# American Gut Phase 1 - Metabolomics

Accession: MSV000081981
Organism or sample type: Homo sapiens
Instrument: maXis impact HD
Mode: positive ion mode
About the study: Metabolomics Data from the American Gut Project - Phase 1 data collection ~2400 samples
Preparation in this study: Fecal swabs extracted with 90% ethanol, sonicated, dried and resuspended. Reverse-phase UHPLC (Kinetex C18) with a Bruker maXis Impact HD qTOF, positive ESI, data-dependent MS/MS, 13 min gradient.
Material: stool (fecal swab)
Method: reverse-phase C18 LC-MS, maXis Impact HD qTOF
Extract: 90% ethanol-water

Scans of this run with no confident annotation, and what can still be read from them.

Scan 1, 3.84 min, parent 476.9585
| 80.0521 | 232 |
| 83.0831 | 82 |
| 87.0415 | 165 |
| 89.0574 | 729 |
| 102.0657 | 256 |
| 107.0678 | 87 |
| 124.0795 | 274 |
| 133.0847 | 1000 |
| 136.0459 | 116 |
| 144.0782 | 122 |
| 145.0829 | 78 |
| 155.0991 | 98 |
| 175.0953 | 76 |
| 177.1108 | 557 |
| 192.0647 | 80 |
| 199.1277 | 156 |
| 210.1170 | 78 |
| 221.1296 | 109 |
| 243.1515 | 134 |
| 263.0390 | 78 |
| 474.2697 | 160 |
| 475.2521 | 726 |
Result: Low-mass fragments fit 102.0657 C3H8N3O+.

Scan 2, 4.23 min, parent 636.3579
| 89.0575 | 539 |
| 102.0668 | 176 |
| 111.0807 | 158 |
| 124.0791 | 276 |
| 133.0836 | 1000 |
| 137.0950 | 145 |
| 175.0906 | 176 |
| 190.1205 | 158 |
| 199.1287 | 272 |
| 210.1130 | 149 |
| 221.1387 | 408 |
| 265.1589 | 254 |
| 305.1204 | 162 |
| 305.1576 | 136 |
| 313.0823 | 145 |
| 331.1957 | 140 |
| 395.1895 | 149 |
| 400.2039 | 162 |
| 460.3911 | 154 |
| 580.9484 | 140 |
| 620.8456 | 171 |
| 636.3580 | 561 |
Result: Best ion formula, uncertain: C30H54NO13+. The call may need more than this one scan.

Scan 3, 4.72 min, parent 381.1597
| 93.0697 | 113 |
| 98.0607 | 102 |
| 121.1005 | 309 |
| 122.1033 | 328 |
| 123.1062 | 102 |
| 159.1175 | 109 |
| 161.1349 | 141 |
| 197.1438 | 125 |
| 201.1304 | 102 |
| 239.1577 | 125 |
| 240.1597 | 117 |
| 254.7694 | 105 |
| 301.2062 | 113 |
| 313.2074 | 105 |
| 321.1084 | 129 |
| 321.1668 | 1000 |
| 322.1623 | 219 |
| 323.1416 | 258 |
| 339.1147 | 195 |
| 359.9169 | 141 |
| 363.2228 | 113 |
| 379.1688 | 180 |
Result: Low-mass fragments fit 159.1175 C12H15+, 121.1005 C9H13+, 98.0607 C5H8NO+, 93.0697 C7H9+.

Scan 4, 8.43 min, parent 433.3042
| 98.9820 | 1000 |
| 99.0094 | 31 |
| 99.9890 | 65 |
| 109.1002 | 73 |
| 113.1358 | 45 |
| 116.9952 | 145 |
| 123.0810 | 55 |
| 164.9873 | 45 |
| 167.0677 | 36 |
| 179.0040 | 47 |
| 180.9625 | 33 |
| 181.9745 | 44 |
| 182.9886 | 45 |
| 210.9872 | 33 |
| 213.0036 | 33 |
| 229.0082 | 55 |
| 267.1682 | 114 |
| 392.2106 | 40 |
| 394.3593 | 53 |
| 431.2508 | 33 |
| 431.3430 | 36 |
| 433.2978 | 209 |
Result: Low-mass fragments fit 123.0810 C8H11O+, 109.1002 C8H13+.
